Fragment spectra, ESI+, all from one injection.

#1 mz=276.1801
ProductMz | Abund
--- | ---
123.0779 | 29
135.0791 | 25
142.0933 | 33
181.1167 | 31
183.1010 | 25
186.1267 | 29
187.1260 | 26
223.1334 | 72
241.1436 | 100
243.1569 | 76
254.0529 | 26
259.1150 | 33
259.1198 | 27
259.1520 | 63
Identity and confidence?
Best ion formula, uncertain: C13H26NO5+. Some main peaks are unassigned, so the spectrum may be mixed. Elutes at 148 s.

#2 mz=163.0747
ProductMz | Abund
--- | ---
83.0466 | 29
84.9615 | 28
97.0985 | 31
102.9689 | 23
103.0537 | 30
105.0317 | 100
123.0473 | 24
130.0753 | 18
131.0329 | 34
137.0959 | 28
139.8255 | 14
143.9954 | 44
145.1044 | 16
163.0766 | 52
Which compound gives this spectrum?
Best ion formula, uncertain: C10H11O2+. This scan alone may not settle the call. Some main peaks are unassigned, so the spectrum may be mixed. Elutes at 149 s.

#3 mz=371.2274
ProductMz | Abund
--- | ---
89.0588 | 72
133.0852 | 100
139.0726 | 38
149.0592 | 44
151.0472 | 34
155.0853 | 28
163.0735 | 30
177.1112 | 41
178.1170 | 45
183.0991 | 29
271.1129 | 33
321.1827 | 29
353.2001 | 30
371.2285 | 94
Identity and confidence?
Best ion formula, uncertain: C16H35O9+. This scan alone may not settle the call. Some main peaks are unassigned, so the spectrum may be mixed. Elutes at 151 s.

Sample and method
Species: Homo sapiens
MS platform: maXis
Preparation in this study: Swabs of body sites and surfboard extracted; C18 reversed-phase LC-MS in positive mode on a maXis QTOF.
Method: C18 reversed phase, positive mode, maXis
Material: skin swab: Chest
Project: Surferbiome Ireland
Accession: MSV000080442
